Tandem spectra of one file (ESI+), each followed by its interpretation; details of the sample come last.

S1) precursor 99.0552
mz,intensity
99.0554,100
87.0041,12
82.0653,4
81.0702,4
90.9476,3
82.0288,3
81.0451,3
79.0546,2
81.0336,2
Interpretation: C4H7N2O+; most likely C4H6N2O as [M+H]+. No structure assigned. Elutes at 210 s.

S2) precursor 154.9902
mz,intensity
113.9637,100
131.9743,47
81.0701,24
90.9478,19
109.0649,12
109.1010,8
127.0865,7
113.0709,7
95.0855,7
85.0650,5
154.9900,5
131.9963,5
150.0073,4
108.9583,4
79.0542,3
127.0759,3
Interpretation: Probably not a sample metabolite as such: iron adduct ion, FeC4H7N2O+. (p = 0.92). Elutes at 180 s.

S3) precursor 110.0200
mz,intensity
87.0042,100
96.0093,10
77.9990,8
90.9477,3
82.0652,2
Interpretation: Probably not a sample metabolite as such: magnesium adduct ion, MgC2H4N3O+. (p = 0.92). Elutes at 213 s.

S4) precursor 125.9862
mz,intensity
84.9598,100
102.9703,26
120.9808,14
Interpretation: Probably not a sample metabolite as such: calcium adduct ion, CaC3H4NO2+. (p = 0.65). Elutes at 185 s.

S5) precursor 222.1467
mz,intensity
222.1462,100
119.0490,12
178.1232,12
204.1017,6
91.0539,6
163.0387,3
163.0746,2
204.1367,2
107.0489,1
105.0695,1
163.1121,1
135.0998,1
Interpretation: Best ion formula, uncertain: C11H21NNaO2+. Elutes at 182 s.

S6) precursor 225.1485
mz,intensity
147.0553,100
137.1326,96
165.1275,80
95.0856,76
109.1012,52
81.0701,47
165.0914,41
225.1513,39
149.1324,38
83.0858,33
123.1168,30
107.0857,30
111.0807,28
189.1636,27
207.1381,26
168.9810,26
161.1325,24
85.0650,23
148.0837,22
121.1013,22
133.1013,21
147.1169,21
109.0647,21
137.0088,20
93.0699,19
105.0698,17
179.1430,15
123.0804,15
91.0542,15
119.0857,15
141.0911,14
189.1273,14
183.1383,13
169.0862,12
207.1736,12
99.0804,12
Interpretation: The ion is C13H21O3+. (p = 1.00). Elutes at 198 s.
Peak formulas, by exact mass: 81.0701 C6H9+ (loss of C7H12O3) | 83.0858 C6H11+ (loss of C7H10O3) | 85.0650 C5H9O+ (loss of C8H12O2) | 91.0542 C7H7+ (loss of C6H14O3) | 93.0699 C7H9+ (loss of C6H12O3) | 95.0856 C7H11+ (loss of C6H10O3) | 99.0804 C6H11O+ (loss of C7H10O2) | 105.0698 C8H9+ (loss of C5H12O3) | 107.0857 C8H11+ (loss of C5H10O3) | 109.0647 C7H9O+ (loss of C6H12O2) | 109.1012 C8H13+ (loss of C5H8O3) | 111.0807 C7H11O+ (loss of C6H10O2) | 119.0857 C9H11+ (loss of C4H10O3) | 121.1013 C9H13+ (loss of C4H8O3) | 123.0804 C8H11O+ (loss of C5H10O2) | 123.1168 C9H15+ (loss of C4H6O3) | 133.1013 C10H13+ (loss of C3H8O3) | 137.1326 C10H17+ (loss of C3H4O3) | 141.0911 C8H13O2+ (loss of C5H8O) | 147.1169 C11H15+ (loss of C2H6O3) | 149.1324 C11H17+ (loss of C2H4O3) | 161.1325 C12H17+ (loss of CH2O2 + H2O) | 165.0914 C10H13O2+ (loss of C3H8O) | 165.1275 C11H17O+ (loss of C2H4O2) | 169.0862 C9H13O3+ (loss of C4H8) | 179.1430 C12H19O+ (loss of CH2O2) | 183.1383 C11H19O2+ (loss of C2H2O) | 189.1273 C13H17O+ (loss of 2 H2O) | 207.1381 C13H19O2+ (loss of H2O)

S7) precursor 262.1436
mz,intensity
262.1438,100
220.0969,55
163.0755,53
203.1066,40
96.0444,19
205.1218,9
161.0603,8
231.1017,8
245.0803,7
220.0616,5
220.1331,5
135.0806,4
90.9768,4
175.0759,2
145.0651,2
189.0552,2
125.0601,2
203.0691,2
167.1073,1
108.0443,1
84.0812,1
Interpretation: C15H20NO3+; most likely C15H19NO3 as [M+H]+. No structure assigned. (p = 0.73). Elutes at 181 s.
Peak formulas, by exact mass: 96.0444 C5H6NO+ (loss of C10H14O2) | 135.0806 C9H11O+ (loss of C6H9NO2) | 161.0603 C10H9O2+ (loss of C5H11NO) | 163.0755 C10H11O2+ (loss of C5H9NO) | 203.1066 C13H15O2+ (loss of C2H5NO) | 205.1218 C13H17O2+ (loss of C2H3NO) | 220.0969 C12H14NO3+ (loss of C3H6) | 220.1331 C13H18NO2+ (loss of C2H2O) | 231.1017 C14H15O3+ (loss of CH5N) | 262.1438 precursor

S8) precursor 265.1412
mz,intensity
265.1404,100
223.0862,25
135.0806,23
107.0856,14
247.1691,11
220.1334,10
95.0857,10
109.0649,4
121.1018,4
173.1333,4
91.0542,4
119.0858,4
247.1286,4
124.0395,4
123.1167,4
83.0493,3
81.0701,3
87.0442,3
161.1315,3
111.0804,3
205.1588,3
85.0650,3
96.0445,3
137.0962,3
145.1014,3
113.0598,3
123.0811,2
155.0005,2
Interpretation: C13H22NaO4+; most likely C13H22O4 as [M+Na]+. No structure assigned. Another ion of the same compound would help confirm this. (p = 0.72). Elutes at 206 s.
Peak formulas, by exact mass: 81.0701 C6H9+ (loss of C7H13NaO4) | 83.0493 C5H7O+ (loss of C8H15NaO3) | 85.0650 C5H9O+ (loss of C8H13NaO3) | 87.0442 C4H7O2+ (loss of C9H15NaO2) | 91.0542 C7H7+ (loss of C6H15NaO4) | 95.0857 C7H11+ (loss of C6H11NaO4) | 107.0856 C8H11+ (loss of C5H11NaO4) | 109.0649 C7H9O+ (loss of C6H13NaO3) | 111.0804 C7H11O+ (loss of C6H11NaO3) | 113.0598 C6H9O2+ (loss of C7H13NaO2) | 119.0858 C9H11+ (loss of C4H11NaO4) | 121.1018 C9H13+ (loss of C4H9NaO4) | 123.0811 C8H11O+ (loss of C5H11NaO3) | 123.1167 C9H15+ (loss of C4H7NaO4) | 135.0806 C9H11O+ (loss of C4H11NaO3) | 137.0962 C9H13O+ (loss of C4H9NaO3) | 145.1014 C11H13+ (loss of C2H9NaO4) | 173.1333 C13H17+ (loss of H5NaO4) | 265.1404 precursor

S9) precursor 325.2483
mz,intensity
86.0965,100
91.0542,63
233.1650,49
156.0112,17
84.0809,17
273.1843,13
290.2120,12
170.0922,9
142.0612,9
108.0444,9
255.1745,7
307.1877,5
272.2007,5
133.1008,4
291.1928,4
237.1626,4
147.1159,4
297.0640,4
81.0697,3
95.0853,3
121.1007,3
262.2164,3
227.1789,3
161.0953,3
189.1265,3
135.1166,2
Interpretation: Losses from the precursor: H2O + NH3 to 290.2120. Fragments with one fitting formula: 108.0444 C6H6NO+, 91.0542 C7H7+, 86.0965 C5H12N+, 84.0809 C5H10N+. Commonly read as 91.0542 (benzyl or tropylium), 86.0965 (leucine or isoleucine immonium), 84.0809 (lysine or pipecolate immonium), though other structures fit. Formula candidates: C18H33N2O3+ (52% of fragment height). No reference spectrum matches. Elutes at 195 s.

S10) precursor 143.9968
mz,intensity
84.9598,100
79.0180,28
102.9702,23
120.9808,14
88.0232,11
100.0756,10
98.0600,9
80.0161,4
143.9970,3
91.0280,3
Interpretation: Probably not a sample metabolite as such: calcium adduct ion, CaC3H6NO3+. (p = 0.58). Elutes at 180 s.

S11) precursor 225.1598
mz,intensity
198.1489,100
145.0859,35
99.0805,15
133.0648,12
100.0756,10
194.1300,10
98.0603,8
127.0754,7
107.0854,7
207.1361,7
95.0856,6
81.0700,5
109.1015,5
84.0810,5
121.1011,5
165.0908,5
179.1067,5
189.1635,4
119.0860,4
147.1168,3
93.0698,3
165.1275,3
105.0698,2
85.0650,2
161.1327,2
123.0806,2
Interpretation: Best ion formula, uncertain: C12H21N2O2+. A better scan would help confirm this. (p = 0.85). Elutes at 178 s.
Peak formulas, by exact mass: 81.0700 C6H9+ (loss of C6H12N2O2) | 84.0810 C5H10N+ (loss of C7H11NO2) | 95.0856 C7H11+ (loss of C5H10N2O2) | 98.0603 C5H8NO+ (loss of C7H13NO) | 99.0805 C6H11O+ (loss of C6H10N2O) | 100.0756 C5H10NO+ (loss of C7H11NO) | 107.0854 C8H11+ (loss of C4H10N2O2) | 109.1015 C8H13+ (loss of C4H8N2O2) | 121.1011 C9H13+ (loss of C3H8N2O2) | 127.0754 C7H11O2+ (loss of C5H10N2) | 133.0648 C9H9O+ (loss of C3H12N2O) | 165.0908 C10H13O2+ (loss of C2H8N2) | 179.1067 C11H15O2+ (loss of CH6N2) | 198.1489 C11H20NO2+ (loss of HCN)

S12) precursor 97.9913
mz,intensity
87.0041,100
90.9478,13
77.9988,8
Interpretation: Probably not a sample metabolite as such: magnesium adduct ion, MgC2H4NS+. A better scan would help confirm this. (p = 0.89). Elutes at 212 s.

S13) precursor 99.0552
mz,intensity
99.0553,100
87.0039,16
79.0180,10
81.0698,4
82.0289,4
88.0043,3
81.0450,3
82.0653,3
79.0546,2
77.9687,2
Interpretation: C4H7N2O+; most likely C4H6N2O as [M+H]+. No structure assigned. Elutes at 184 s.

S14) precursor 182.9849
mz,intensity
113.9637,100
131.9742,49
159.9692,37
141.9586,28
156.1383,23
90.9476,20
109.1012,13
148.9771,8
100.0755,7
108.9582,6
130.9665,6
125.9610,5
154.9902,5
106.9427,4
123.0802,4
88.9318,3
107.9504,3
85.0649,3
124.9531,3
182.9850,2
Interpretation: Likely inorganic or metal-containing ion. (p = 0.80). Elutes at 190 s.

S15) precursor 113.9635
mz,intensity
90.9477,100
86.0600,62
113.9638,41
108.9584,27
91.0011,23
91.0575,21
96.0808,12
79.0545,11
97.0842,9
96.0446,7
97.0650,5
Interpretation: No confident formula. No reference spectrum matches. Elutes at 189 s.

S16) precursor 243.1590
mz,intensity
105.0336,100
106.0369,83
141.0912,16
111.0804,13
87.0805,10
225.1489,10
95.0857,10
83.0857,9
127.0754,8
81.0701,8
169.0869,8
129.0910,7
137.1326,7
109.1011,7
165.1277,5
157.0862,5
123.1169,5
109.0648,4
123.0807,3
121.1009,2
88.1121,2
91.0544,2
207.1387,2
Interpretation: C13H23O4+; most likely C13H22O4 as [M+H]+. No structure assigned. (p = 0.76). Elutes at 206 s.
Peak formulas, by exact mass: 81.0701 C6H9+ (loss of C7H14O4) | 83.0857 C6H11+ (loss of C7H12O4) | 87.0805 C5H11O+ (loss of C8H12O3) | 95.0857 C7H11+ (loss of C6H12O4) | 105.0336 C7H5O+ (loss of C6H18O3) | 109.1011 C8H13+ (loss of C5H10O4) | 111.0804 C7H11O+ (loss of C6H12O3) | 123.1169 C9H15+ (loss of C4H8O4) | 127.0754 C7H11O2+ (loss of C6H12O2) | 129.0910 C7H13O2+ (loss of C6H10O2) | 137.1326 C10H17+ (loss of C3H6O4) | 141.0912 C8H13O2+ (loss of C5H10O2) | 157.0862 C8H13O3+ (loss of C5H10O) | 165.1277 C11H17O+ (loss of C2H6O3) | 169.0869 C9H13O3+ (loss of C4H10O) | 225.1489 C13H21O3+ (loss of H2O)

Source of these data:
Sample origin: Homo sapiens
Acquired on: Q Exactive
Preparation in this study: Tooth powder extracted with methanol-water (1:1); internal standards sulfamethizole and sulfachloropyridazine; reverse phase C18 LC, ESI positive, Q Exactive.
Sample: material: tooth powder; clinical group: no disease reported; method: C18 reverse phase, ESI positive, Q Exactive; extract: methanol-water (1:1)
Data set: phase2 1000 teeth
Keywords: Teeth, Stains
MassIVE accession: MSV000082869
